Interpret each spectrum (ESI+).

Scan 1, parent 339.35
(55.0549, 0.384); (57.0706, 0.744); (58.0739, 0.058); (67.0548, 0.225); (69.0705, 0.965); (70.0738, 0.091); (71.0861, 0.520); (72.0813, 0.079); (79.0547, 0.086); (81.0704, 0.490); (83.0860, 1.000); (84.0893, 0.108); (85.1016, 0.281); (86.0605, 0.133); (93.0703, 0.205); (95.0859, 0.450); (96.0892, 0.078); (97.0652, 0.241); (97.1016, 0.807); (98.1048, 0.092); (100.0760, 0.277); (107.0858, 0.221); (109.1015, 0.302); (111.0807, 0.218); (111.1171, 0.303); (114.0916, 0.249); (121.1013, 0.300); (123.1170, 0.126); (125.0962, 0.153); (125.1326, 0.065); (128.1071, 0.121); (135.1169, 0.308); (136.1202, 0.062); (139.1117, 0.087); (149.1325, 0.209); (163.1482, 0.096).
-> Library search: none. No formula scored well. Low-mass fragments fit 139.1117 C9H15O+, 135.1169 C10H15+, 128.1071 C7H14NO+, 125.1326 C9H17+, 125.0962 C8H13O+, 123.1170 C9H15+, 114.0916 C6H12NO+, 111.1171 C8H15+, 111.0807 C7H11O+, 109.1015 C8H13+, 107.0858 C8H11+, 100.0760 C5H10NO+, 97.1016 C7H13+, 97.0652 C6H9O+, 95.0859 C7H11+, 93.0703 C7H9+, 86.0605 C4H8NO+, 85.1016 C6H13+, 83.0860 C6H11+, 81.0704 C6H9+, 79.0547 C6H7+, 72.0813 C4H10N+, 71.0861 C5H11+, 69.0705 C5H9+, 67.0548 C5H7+. Elutes at 503 s.

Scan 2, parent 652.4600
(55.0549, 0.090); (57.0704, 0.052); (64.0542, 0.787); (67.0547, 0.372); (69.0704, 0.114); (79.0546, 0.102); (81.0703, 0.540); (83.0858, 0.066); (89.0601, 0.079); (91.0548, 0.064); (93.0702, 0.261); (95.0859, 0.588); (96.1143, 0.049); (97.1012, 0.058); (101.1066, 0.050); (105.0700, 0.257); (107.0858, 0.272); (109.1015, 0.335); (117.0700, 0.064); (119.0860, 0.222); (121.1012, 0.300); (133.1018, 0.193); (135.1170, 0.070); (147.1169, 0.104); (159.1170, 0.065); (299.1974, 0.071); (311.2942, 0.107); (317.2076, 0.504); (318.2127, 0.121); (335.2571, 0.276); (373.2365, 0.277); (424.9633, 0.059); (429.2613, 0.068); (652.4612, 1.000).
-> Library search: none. No formula scored well. Low-mass fragments fit 159.1170 C12H15+, 147.1169 C11H15+, 135.1170 C10H15+, 133.1018 C10H13+, 119.0860 C9H11+, 117.0700 C9H9+, 109.1015 C8H13+, 107.0858 C8H11+, 105.0700 C8H9+, 97.1012 C7H13+, 95.0859 C7H11+, 93.0702 C7H9+, 91.0548 C7H7+, 89.0601 C4H9O2+, 83.0858 C6H11+, 81.0703 C6H9+, 79.0546 C6H7+, 69.0704 C5H9+, 67.0547 C5H7+, 57.0704 C4H9+, 55.0549 C4H7+. Elutes at 501 s.

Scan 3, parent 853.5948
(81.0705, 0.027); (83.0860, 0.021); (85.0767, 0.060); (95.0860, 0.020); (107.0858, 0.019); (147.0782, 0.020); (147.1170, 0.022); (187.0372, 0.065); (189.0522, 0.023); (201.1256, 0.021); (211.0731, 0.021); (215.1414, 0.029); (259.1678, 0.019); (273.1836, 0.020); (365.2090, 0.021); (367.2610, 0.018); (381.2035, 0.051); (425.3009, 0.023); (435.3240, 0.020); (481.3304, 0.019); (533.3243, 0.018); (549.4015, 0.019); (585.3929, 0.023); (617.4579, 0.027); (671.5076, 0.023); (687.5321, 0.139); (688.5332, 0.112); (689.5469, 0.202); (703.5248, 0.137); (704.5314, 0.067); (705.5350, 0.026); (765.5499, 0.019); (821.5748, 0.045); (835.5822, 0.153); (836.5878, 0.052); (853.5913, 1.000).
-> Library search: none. No formula scored well. Low-mass fragments fit 147.1170 C11H15+, 107.0858 C8H11+, 95.0860 C7H11+, 85.0767 C4H9N2+, 83.0860 C6H11+, 81.0705 C6H9+. Elutes at 504 s.

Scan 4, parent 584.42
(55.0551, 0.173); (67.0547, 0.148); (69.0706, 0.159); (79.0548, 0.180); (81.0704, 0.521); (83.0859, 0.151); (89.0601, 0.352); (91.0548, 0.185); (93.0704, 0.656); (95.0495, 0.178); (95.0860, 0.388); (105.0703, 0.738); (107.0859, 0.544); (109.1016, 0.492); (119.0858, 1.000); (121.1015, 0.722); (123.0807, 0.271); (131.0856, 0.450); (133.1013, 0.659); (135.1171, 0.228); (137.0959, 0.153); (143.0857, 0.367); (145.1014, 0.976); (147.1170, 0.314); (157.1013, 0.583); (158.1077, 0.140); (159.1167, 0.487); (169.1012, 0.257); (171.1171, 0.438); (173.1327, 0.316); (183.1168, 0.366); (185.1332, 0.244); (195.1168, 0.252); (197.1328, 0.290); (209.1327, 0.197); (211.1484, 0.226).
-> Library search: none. No formula scored well. Low-mass fragments fit 173.1327 C13H17+, 171.1171 C13H15+, 169.1012 C13H13+, 159.1167 C12H15+, 157.1013 C12H13+, 147.1170 C11H15+, 145.1014 C11H13+, 143.0857 C11H11+, 137.0959 C9H13O+, 135.1171 C10H15+, 133.1013 C10H13+, 131.0856 C10H11+, 123.0807 C8H11O+, 119.0858 C9H11+, 109.1016 C8H13+, 107.0859 C8H11+, 105.0703 C8H9+, 95.0860 C7H11+, 95.0495 C6H7O+, 93.0704 C7H9+, 91.0548 C7H7+, 89.0601 C4H9O2+, 83.0859 C6H11+, 81.0704 C6H9+, 79.0548 C6H7+, 67.0547 C5H7+. Possible markers: 91.0548 (benzyl or tropylium), 89.0601 (polyethylene glycol unit). Elutes at 504 s.

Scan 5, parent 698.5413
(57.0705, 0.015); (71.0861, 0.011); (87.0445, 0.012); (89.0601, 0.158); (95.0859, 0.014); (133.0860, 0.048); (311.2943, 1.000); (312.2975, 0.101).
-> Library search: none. No formula scored well. Low-mass fragments fit 89.0601 C4H9O2+. Possible markers: 89.0601 (polyethylene glycol unit). Elutes at 497 s.

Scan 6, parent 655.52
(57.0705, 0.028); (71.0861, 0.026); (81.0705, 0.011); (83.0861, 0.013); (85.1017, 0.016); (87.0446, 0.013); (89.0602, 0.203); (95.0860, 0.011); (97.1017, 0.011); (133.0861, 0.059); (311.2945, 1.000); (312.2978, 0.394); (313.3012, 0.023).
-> [M+NH4]+ of C34H68O10; a weak lead is CCCCCCCCCCCCCCCCCC(=O)OCCOCCOCCOCCOCCOCCOCCOCCO or something close to it. What was isolated is the M+1 isotope of that ion. (p = 0.59). Elutes at 498 s.

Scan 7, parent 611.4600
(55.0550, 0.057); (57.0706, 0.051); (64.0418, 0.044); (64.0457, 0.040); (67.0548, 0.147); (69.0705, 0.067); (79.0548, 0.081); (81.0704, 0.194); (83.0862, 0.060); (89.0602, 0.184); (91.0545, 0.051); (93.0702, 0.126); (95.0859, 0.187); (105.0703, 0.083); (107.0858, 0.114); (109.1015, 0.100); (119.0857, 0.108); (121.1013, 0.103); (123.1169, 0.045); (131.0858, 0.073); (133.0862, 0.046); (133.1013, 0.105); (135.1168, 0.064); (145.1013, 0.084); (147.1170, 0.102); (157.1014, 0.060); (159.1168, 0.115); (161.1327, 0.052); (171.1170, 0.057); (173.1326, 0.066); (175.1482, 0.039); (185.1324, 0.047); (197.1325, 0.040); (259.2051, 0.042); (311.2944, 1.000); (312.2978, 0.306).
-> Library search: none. No formula scored well. Low-mass fragments fit 173.1326 C13H17+, 171.1170 C13H15+, 161.1327 C12H17+, 159.1168 C12H15+, 157.1014 C12H13+, 147.1170 C11H15+, 145.1013 C11H13+, 135.1168 C10H15+, 133.1013 C10H13+, 131.0858 C10H11+, 119.0857 C9H11+, 109.1015 C8H13+, 107.0858 C8H11+, 105.0703 C8H9+, 95.0859 C7H11+, 93.0702 C7H9+, 91.0545 C7H7+, 89.0602 C4H9O2+, 83.0862 C6H11+, 81.0704 C6H9+, 79.0548 C6H7+, 69.0705 C5H9+, 67.0548 C5H7+. Possible markers: 89.0602 (polyethylene glycol unit). Elutes at 501 s.

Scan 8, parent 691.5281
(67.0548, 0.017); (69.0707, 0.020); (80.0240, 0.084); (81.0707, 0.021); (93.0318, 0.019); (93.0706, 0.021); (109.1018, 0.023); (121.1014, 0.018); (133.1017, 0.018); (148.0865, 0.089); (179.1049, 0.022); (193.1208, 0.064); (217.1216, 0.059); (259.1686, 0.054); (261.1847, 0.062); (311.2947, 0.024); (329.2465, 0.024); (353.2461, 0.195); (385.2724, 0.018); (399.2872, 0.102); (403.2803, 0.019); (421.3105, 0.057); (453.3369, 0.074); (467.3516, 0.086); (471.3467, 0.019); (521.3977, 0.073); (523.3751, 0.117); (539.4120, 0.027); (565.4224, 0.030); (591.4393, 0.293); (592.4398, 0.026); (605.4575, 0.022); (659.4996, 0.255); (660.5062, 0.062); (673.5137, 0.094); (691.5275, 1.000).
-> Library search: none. No formula scored well. Low-mass fragments fit 133.1017 C10H13+, 109.1018 C8H13+, 93.0706 C7H9+, 80.0240 C3H2N3+, 67.0548 C5H7+. Elutes at 498 s.

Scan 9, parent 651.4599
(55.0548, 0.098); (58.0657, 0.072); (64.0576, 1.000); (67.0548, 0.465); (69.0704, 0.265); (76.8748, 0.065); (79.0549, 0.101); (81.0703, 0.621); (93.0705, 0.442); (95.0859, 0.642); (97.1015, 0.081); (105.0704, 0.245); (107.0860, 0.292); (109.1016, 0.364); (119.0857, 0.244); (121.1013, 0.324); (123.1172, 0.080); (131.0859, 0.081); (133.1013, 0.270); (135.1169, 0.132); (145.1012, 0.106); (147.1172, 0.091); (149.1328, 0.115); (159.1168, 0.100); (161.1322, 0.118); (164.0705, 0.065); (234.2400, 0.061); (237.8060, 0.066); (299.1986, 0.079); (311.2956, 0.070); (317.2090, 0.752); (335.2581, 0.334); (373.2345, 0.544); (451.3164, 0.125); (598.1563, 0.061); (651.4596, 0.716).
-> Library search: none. No formula scored well. Low-mass fragments fit 159.1168 C12H15+, 149.1328 C11H17+, 147.1172 C11H15+, 145.1012 C11H13+, 135.1169 C10H15+, 133.1013 C10H13+, 131.0859 C10H11+, 123.1172 C9H15+, 119.0857 C9H11+, 109.1016 C8H13+, 107.0860 C8H11+, 105.0704 C8H9+, 97.1015 C7H13+, 95.0859 C7H11+, 93.0705 C7H9+, 81.0703 C6H9+, 79.0549 C6H7+, 69.0704 C5H9+, 67.0548 C5H7+, 58.0657 C3H8N+, 55.0548 C4H7+. Elutes at 504 s.

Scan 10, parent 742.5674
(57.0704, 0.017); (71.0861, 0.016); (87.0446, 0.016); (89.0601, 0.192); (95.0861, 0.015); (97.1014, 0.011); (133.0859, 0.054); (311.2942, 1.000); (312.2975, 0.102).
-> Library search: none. No formula scored well. Low-mass fragments fit 133.0859 C6H13O3+, 89.0601 C4H9O2+. Possible markers: 89.0601 (polyethylene glycol unit). Elutes at 497 s.

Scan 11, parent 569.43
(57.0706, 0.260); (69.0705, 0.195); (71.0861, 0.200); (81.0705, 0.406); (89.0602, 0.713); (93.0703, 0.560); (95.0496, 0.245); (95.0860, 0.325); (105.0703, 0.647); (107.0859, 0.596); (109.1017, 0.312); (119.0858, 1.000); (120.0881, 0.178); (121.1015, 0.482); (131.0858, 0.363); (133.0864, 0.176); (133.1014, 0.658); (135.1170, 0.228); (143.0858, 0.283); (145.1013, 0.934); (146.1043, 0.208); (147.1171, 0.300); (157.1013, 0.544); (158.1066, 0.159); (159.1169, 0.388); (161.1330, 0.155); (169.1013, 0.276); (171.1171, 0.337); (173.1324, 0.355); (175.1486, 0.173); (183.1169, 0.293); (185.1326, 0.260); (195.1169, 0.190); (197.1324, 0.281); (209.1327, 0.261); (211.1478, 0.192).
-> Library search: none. No formula scored well. Low-mass fragments fit 173.1324 C13H17+, 171.1171 C13H15+, 169.1013 C13H13+, 161.1330 C12H17+, 159.1169 C12H15+, 157.1013 C12H13+, 147.1171 C11H15+, 145.1013 C11H13+, 143.0858 C11H11+, 135.1170 C10H15+, 133.1014 C10H13+, 133.0864 C6H13O3+, 131.0858 C10H11+, 119.0858 C9H11+, 109.1017 C8H13+, 107.0859 C8H11+, 105.0703 C8H9+, 95.0860 C7H11+, 95.0496 C6H7O+, 93.0703 C7H9+, 89.0602 C4H9O2+, 81.0705 C6H9+, 71.0861 C5H11+, 69.0705 C5H9+. Possible markers: 133.0864 (polyethylene glycol unit), 89.0602 (polyethylene glycol unit). Elutes at 504 s.

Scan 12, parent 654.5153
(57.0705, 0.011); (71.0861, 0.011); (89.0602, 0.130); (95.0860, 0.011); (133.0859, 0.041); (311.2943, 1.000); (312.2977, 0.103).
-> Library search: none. No formula scored well. Low-mass fragments fit 89.0602 C4H9O2+. Elutes at 498 s.

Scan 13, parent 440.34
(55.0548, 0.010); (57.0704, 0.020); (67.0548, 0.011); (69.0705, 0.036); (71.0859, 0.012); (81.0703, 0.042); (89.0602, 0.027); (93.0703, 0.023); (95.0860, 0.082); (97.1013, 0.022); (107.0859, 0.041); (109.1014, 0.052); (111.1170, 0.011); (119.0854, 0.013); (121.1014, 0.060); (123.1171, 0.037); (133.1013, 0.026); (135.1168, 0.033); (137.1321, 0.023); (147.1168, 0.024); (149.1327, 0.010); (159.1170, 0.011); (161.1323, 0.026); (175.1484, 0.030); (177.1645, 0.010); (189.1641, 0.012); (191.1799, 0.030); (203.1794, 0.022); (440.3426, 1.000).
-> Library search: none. No formula scored well. Low-mass fragments fit 161.1323 C12H17+, 159.1170 C12H15+, 149.1327 C11H17+, 147.1168 C11H15+, 135.1168 C10H15+, 133.1013 C10H13+, 123.1171 C9H15+, 119.0854 C9H11+, 111.1170 C8H15+, 109.1014 C8H13+, 107.0859 C8H11+, 97.1013 C7H13+, 95.0860 C7H11+, 93.0703 C7H9+, 89.0602 C4H9O2+, 81.0703 C6H9+, 71.0859 C5H11+, 69.0705 C5H9+, 67.0548 C5H7+, 57.0704 C4H9+, 55.0548 C4H7+. Possible markers: 89.0602 (polyethylene glycol unit). Elutes at 501 s.

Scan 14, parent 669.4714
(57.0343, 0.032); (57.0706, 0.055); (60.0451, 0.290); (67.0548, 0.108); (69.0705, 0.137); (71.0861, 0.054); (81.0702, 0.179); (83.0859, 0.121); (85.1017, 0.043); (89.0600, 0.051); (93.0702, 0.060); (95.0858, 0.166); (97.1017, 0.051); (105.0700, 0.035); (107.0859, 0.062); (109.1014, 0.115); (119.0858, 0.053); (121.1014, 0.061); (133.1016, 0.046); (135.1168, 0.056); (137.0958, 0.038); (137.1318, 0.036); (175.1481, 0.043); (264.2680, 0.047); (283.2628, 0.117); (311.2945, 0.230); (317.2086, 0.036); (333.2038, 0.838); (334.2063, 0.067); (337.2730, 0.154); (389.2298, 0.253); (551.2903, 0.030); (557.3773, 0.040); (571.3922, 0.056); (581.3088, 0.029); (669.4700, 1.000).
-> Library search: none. No formula scored well. Low-mass fragments fit 135.1168 C10H15+, 133.1016 C10H13+, 119.0858 C9H11+, 109.1014 C8H13+, 107.0859 C8H11+, 97.1017 C7H13+, 95.0858 C7H11+, 93.0702 C7H9+, 89.0600 C4H9O2+, 85.1017 C6H13+, 83.0859 C6H11+, 81.0702 C6H9+, 71.0861 C5H11+, 69.0705 C5H9+, 67.0548 C5H7+. Elutes at 501 s.

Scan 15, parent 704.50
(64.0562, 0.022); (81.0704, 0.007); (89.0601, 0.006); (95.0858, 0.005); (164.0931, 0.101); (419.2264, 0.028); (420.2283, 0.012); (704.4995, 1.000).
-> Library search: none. No formula scored well. Low-mass fragments fit 164.0931 C7H10N5+, 95.0858 C7H11+, 89.0601 C4H9O2+, 81.0704 C6H9+. Elutes at 497 s.

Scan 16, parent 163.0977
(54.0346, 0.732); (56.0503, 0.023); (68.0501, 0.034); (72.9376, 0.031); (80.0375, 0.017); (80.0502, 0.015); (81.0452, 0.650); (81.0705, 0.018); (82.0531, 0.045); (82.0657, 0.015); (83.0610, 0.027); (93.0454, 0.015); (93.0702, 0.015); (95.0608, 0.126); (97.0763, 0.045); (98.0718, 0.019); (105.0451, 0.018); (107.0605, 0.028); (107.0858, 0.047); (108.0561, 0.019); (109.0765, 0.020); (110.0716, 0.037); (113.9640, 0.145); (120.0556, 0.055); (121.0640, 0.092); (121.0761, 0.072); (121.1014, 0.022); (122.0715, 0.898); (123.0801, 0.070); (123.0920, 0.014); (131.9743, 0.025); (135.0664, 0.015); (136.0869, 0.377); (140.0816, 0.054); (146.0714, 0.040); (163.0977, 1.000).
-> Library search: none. No formula scored well. Low-mass fragments fit 136.0869 C7H10N3+, 122.0715 C6H8N3+, 121.0761 C7H9N2+, 120.0556 C6H6N3+, 107.0858 C8H11+, 95.0608 C5H7N2+, 81.0452 C4H5N2+. Elutes at 502 s.

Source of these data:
Sample origin: Euphorbiaceae
Acquired on: Q-Exactive Plus
Preparation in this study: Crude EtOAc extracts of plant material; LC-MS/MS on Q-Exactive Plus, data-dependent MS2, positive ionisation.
Material: plant crude extract
Extract: ethyl acetate
Method: Q-Exactive Plus, ddMS2, positive mode
Setting: New Caledonia
Data set: New Caledonian Euphorbiaceae part2
